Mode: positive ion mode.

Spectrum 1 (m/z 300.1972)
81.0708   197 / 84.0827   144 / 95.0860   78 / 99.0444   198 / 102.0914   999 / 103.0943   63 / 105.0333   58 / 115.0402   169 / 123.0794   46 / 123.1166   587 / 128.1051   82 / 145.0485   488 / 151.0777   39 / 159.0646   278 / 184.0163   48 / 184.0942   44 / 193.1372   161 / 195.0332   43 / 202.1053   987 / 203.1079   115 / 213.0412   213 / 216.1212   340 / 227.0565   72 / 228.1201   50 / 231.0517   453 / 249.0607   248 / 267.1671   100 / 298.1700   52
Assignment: Reads as magnesium adduct ion (MgC12H31NO4Na+). Elutes at 3.0 min.

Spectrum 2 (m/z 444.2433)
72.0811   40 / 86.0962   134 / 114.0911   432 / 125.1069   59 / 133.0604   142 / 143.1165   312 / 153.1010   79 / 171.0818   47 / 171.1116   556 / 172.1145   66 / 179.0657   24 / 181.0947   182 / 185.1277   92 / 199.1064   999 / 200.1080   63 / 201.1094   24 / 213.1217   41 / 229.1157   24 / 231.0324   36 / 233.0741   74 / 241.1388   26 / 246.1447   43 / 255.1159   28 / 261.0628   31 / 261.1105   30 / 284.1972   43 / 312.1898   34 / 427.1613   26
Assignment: Ion C19H34N5O7+, likely [M+H]+ of C19H33N5O7; structure open. Elutes at 2.7 min.
Peak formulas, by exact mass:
- 284.1972: C14H26N3O3+
- 233.0741: C8H13N2O6+
- 213.1217: C10H17N2O3+
- 199.1064: C9H15N2O3+
- 185.1277: C9H17N2O2+
- 171.1116: C8H15N2O2+
- 153.1010: C8H13N2O+
- 143.1165: C7H15N2O+
- 133.0604: C4H9N2O3+
- 125.1069: C7H13N2+
- 114.0911: C6H12NO+
- 86.0962: C5H12N+

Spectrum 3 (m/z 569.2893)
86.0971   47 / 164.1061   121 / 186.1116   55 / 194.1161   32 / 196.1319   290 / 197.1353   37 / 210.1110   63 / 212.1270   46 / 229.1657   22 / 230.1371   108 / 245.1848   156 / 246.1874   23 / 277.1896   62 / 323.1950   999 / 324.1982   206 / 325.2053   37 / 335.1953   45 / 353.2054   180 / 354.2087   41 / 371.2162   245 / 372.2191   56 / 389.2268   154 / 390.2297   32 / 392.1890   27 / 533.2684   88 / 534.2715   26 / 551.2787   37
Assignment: Precursor loses C6H12O6 to 389.2268, C12H20O10 to 245.1848. Tentative formulas, best first: C28H45N2O8S+ 0.15. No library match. Elutes at 2.4 min.

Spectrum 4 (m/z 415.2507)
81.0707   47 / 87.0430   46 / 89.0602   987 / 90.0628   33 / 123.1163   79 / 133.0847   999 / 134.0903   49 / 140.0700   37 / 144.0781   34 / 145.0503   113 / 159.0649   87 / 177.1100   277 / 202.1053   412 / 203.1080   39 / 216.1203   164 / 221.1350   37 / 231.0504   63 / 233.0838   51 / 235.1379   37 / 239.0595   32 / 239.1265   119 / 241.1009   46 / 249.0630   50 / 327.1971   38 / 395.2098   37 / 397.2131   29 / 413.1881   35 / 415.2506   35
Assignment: Tentatively Nonaethylene glycol, OCCOCCOCCOCCOCCOCCOCCOCCOCCO (C18H38O10, [M+H]+). Elutes at 3.0 min.
Ranked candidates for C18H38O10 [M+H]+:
- Nonaethylene glycol, OCCOCCOCCOCCOCCOCCOCCOCCOCCO, p=0.67
- something else, p=0.33
Peak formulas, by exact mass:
- 415.2506: C18H39O10+ (precursor)
- 177.1100: C8H17O4+
- 159.0649: C7H11O4+
- 145.0503: C6H9O4+
- 133.0847: C6H13O3+
- 123.1163: C9H15+
- 89.0602: C4H9O2+
- 87.0430: C4H7O2+
- 81.0707: C6H9+

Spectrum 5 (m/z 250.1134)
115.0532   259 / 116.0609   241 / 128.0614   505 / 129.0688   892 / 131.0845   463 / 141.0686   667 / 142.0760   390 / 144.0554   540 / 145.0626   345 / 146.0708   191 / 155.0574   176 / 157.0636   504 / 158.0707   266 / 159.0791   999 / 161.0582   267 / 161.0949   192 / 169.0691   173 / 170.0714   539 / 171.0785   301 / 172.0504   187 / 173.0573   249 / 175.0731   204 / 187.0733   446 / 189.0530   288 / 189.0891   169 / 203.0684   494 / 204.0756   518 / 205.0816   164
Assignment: Ion formula probably C14H17O4+. The selected precursor is its M+1 isotope peak. Elutes at 3.1 min.

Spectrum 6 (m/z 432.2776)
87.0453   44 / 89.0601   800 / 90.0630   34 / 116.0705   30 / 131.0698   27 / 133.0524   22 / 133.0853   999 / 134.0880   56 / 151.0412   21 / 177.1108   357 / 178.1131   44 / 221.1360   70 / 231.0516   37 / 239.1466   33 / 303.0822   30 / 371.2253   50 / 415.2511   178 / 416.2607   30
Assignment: Likely Nonaethylene glycol, OCCOCCOCCOCCOCCOCCOCCOCCOCCO (C18H38O10, [M+NH4]+). Elutes at 3.0 min.
Ranked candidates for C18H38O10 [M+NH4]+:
- Nonaethylene glycol, OCCOCCOCCOCCOCCOCCOCCOCCOCCO, p=0.86
- something else, p=0.14
Peak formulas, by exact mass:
- 415.2511: C18H39O10+
- 371.2253: C16H35O9+ (piece *OCCOCCOCCOCCOCCOCCOCCOCCO)
- 221.1360: C10H21O5+ (piece *CCOCCOCCOCCOCCO)
- 177.1108: C8H17O4+ (piece *CCOCCOCCOCCO)
- 133.0853: C6H13O3+ (piece *CCOCCOCCO)
- 89.0601: C4H9O2+ (piece *CCOCCO)
- 87.0453: C4H7O2+

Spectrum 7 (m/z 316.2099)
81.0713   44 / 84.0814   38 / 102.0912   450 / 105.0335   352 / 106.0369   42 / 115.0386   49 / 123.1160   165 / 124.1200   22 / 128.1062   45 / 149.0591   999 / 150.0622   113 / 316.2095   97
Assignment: Ion C16H30NO5+, likely [M+H]+ of C16H29NO5; structure open. A better scan would help confirm this. Elutes at 2.3 min.
Ranked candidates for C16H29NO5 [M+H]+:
- COC(=O)CCC(=O)OCCN1C(C)(C)CC(O)CC1(C)C, p=0.09
- CC1(C)CC(OC(=O)CCCC(=O)O)CC(C)(C)N1CCO (in silico), p=0.03
- something else, p=0.88
Peak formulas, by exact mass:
- 316.2095: C16H30NO5+ (precursor)
- 149.0591: C9H9O2+
- 128.1062: C7H14NO+
- 123.1160: C9H15+
- 115.0386: C5H7O3+
- 105.0335: C7H5O+
- 102.0912: C5H12NO+
- 81.0713: C6H9+

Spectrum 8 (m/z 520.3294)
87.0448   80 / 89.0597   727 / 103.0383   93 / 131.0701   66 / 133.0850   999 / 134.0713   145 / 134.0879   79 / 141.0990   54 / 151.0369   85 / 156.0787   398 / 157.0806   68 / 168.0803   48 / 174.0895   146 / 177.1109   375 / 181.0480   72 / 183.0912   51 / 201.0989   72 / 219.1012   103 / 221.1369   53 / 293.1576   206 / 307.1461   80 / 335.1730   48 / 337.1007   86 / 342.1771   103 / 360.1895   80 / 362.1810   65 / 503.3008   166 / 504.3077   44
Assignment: Ion formula probably C22H50NO12+. A better scan would help confirm this. Elutes at 3.2 min.
Peak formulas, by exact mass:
- 503.3008: C22H47O12+
- 221.1369: C10H21O5+
- 219.1012: C13H15O3+
- 181.0480: C9H9O4+
- 177.1109: C8H17O4+
- 174.0895: C11H12NO+
- 168.0803: C12H10N+
- 156.0787: C11H10N+
- 151.0369: C8H7O3+
- 133.0850: C6H13O3+
- 131.0701: C6H11O3+
- 103.0383: C4H7O3+
- 89.0597: C4H9O2+
- 87.0448: C4H7O2+

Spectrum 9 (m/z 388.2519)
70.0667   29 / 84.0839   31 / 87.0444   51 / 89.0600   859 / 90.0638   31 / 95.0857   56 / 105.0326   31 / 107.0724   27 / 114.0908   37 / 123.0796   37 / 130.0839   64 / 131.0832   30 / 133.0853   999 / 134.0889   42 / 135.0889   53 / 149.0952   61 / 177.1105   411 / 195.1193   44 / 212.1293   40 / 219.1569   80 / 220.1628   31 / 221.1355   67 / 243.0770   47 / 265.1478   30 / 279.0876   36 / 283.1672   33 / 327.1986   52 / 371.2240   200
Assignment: Likely Octaethylene glycol, OCCOCCOCCOCCOCCOCCOCCOCCO (C16H34O9, [M+NH4]+). Likely class: Organooxygen compounds. Elutes at 2.8 min.
Ranked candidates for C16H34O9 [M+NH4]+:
- Octaethylene glycol, OCCOCCOCCOCCOCCOCCOCCOCCO, p=0.87
- something else, p=0.13
Peak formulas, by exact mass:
- 371.2240: C16H35O9+
- 327.1986: C14H31O8+ (piece *OCCOCCOCCOCCOCCOCCOCCO)
- 177.1105: C8H17O4+ (piece *CCOCCOCCOCCO)
- 149.0952: C10H13O+
- 133.0853: C6H13O3+ (piece *CCOCCOCCO)
- 95.0857: C7H11+
- 89.0600: C4H9O2+ (piece *CCOCCO)
- 87.0444: C4H7O2+

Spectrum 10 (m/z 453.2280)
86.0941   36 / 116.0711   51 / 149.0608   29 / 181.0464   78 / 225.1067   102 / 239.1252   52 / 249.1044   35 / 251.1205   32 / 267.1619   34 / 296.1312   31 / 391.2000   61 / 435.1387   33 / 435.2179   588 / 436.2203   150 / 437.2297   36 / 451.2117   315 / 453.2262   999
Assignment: Precursor loses H2O to 435.2179. Fragments with one fitting formula: 116.0711 C5H10NO2+, 86.0941 C5H12N+. Tentative formulas, best first: C25H30FN4O3+ 0.17. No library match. Elutes at 2.9 min.

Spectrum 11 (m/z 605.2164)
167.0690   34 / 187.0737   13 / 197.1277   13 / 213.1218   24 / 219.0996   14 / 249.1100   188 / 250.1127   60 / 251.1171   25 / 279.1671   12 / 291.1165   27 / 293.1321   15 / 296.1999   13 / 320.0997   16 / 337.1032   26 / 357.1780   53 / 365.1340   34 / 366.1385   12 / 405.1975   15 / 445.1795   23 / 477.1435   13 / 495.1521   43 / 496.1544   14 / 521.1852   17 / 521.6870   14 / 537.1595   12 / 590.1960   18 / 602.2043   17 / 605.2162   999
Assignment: [M+Na]+ of C28H38O13; a weak lead is COc1cc(C2c3c(cc(OC)c(OC)c3O)CC(CO)C2COC2OC(CO)C(O)C(O)C2O)cc(OC)c1O or something close to it. Elutes at 3.1 min.
Ranked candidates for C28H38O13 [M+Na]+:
- Lyoniresinol 9'-glucoside, COc1cc(C2c3c(cc(OC)c(O)c3OC)CC(CO)C2COC2OC(CO)C(O)C(O)C2O)cc(OC)c1O, p=0.30
- Lyoniresinol 9-glucoside, COc1cc(C2c3c(cc(OC)c(O)c3OC)CC(COC3OC(CO)C(O)C(O)C3O)C2CO)cc(OC)c1O, p=0.13
- COc1cc(C2c3c(cc(OC)c(OC)c3O)CC(CO)C2COC2OC(CO)C(O)C(O)C2O)cc(OC)c1O, p=0.08
- COc1cc(C2c3cc(OC)c(OC4OC(CO)C(O)C(O)C4O)c(OC)c3CC(CO)C2CO)cc(OC)c1O, p=0.08
- something else, p=0.41
Peak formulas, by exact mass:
- 605.2162: C28H38NaO13+ (precursor)
- 495.1521: C23H27O12+
- 365.1340: C20H22NaO5+
- 357.1780: C23H26NaO2+
- 337.1032: C18H18NaO5+
- 213.1218: C13H18NaO+

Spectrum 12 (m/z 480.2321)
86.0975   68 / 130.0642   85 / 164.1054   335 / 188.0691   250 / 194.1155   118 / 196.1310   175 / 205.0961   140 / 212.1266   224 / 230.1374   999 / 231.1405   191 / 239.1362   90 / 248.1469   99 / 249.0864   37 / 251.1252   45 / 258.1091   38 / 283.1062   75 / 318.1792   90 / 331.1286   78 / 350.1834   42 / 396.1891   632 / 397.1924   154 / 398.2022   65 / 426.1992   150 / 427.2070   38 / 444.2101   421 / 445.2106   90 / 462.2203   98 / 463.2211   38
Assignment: Ion C23H34N3O8+, likely [M+H]+ of C23H33N3O8; structure open. Likely class: Carboxylic acids and derivatives. A better scan would help confirm this. Elutes at 2.9 min.
Ranked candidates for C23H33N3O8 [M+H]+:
- CC(C)CC(NCC(=O)C(O)C(O)C(O)CO)C(=O)NC(Cc1c[nH]c2ccccc12)C(=O)O (in silico), p=0.12
- CCC(C)C(NCC(=O)C(O)C(O)C(O)CO)C(=O)NC(Cc1c[nH]c2ccccc12)C(=O)O (in silico), p=0.04
- something else, p=0.84
Peak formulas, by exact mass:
- 462.2203: C23H32N3O7+
- 444.2101: C23H30N3O6+
- 426.1992: C23H28N3O5+
- 396.1891: C22H26N3O4+
- 350.1834: C21H24N3O2+
- 318.1792: C17H24N3O3+
- 248.1469: C11H22NO5+
- 239.1362: C12H19N2O3+
- 230.1374: C11H20NO4+
- 212.1266: C11H18NO3+
- 205.0961: C11H13N2O2+
- 196.1310: C11H18NO2+
- 194.1155: C11H16NO2+
- 188.0691: C11H10NO2+
- 164.1054: C10H14NO+
- 130.0642: C9H8N+
- 86.0975: C5H12N+

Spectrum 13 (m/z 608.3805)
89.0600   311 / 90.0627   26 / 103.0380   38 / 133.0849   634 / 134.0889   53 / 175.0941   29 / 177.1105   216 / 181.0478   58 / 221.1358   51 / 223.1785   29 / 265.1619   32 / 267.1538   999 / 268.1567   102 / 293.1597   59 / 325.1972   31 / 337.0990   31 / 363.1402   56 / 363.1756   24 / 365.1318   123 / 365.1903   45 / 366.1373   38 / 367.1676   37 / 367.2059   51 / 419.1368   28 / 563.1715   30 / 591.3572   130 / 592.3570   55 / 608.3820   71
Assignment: Ion formula C26H58NO14+; adduct and structure open. Likely class: Organooxygen compounds. Elutes at 3.4 min.
Peak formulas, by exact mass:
- 608.3820: C26H58NO14+ (precursor)
- 592.3570: C25H54NO14+
- 591.3572: C26H55O14+
- 293.1597: C13H25O7+
- 221.1358: C10H21O5+
- 181.0478: C9H9O4+
- 177.1105: C8H17O4+
- 133.0849: C6H13O3+
- 89.0600: C4H9O2+

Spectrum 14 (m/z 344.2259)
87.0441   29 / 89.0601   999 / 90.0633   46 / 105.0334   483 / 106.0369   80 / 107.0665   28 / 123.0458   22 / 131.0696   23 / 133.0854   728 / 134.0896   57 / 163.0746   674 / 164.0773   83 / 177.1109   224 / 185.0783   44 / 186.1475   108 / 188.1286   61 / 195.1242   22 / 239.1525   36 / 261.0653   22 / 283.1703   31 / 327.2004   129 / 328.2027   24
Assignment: Likely heptaethylene glycol, OCCOCCOCCOCCOCCOCCOCCO (C14H30O8, [M+NH4]+). Elutes at 2.6 min.
Ranked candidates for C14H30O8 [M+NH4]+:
- heptaethylene glycol, OCCOCCOCCOCCOCCOCCOCCO, p=0.88
- something else, p=0.12
Peak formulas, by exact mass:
- 327.2004: C14H31O8+
- 188.1286: C9H18NO3+
- 186.1475: C10H20NO2+
- 185.0783: C9H13O4+
- 177.1109: C8H17O4+ (piece *CCOCCOCCOCCO)
- 163.0746: C10H11O2+
- 133.0854: C6H13O3+ (piece *CCOCCOCCO)
- 105.0334: C7H5O+
- 89.0601: C4H9O2+ (piece *CCOCCO)

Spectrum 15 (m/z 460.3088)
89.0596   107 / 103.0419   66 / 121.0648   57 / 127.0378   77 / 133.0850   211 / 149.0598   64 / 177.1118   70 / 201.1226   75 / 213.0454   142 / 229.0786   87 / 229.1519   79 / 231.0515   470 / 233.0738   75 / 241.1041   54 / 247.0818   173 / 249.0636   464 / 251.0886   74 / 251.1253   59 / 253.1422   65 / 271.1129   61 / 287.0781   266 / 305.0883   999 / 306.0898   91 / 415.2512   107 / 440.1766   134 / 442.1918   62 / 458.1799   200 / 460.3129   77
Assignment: Ion formula probably C20H46NO10+. A better scan would help confirm this. Elutes at 3.0 min.

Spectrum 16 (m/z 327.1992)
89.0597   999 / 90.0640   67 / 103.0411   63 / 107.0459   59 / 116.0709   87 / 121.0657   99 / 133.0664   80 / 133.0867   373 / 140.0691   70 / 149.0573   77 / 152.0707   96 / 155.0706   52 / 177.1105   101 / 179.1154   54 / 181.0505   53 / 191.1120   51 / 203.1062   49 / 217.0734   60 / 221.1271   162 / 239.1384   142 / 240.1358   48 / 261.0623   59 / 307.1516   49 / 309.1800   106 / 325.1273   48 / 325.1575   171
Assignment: Ion C18H31O3S+, likely [M+H]+ of C18H30O3S; structure open. Elutes at 2.6 min.
Peak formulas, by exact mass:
- 155.0706: C8H11O3+
- 149.0573: C9H9O2+
- 133.0664: C6H13OS+

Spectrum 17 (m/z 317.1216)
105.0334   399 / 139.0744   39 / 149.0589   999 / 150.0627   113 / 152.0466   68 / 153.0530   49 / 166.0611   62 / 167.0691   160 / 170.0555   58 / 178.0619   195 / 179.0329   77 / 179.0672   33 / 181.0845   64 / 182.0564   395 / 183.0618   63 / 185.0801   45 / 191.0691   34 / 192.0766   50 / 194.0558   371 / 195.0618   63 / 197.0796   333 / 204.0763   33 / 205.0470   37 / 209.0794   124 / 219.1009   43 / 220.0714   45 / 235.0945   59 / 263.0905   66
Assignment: Tentatively Diethylene glycol dibenzoate, O=C(OCCOCCOC(=O)c1ccccc1)c1ccccc1 (C18H18O5, [M+H]+). The selected precursor is its M+2 isotope peak. Elutes at 2.5 min.

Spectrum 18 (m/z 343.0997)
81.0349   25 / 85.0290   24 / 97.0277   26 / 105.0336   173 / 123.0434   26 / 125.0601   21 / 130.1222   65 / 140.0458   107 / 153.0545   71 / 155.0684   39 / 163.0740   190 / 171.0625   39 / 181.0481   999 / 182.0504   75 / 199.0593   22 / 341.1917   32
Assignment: [M+H-H2O]+ of C15H20O10; a weak lead is COc1cc(C(=O)OCC2OC(O)C(O)C(O)C2O)cc(OC)c1O or something close to it. Elutes at 3.3 min.
Ranked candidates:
- COc1cc(C(=O)OCC2OC(O)C(O)C(O)C2O)cc(OC)c1O as [M+H-H2O]+, p=0.54
- Benzoic acid + 1O, 2MeO, O-Hex, COc1cc(C(=O)OC2OC(CO)C(O)C(O)C2O)cc(OC)c1O as [M+H-H2O]+, p=0.09
- COc1cc2cc(OC)c1OC1OC(COC2=O)C(O)C(O)C1O as [M+H]+, p=0.03
- something else, p=0.34
Peak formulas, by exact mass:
- 181.0481: C9H9O4+
- 163.0740: C10H11O2+
- 153.0545: C8H9O3+
- 105.0336: C7H5O+

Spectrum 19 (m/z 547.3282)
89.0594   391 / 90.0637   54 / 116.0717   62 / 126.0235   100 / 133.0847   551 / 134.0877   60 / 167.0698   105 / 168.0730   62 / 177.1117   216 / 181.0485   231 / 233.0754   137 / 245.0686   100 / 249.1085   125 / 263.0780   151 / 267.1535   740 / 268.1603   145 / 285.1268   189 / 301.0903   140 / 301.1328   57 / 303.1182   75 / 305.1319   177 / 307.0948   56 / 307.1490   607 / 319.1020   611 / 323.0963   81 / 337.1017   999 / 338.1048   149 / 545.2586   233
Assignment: Ion formula probably C24H51O13+. A better scan would help confirm this. Much of the strong signal is not assigned to this ion. Elutes at 3.3 min.

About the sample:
Species: Homo sapiens
Acquired on: maXis
Preparation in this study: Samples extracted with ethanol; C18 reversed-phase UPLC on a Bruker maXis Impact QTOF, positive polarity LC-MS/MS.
Method: C18 RP-UPLC maXis Impact positive mode
Clinical group: healthy late preterm infant
Material: feces
Tags: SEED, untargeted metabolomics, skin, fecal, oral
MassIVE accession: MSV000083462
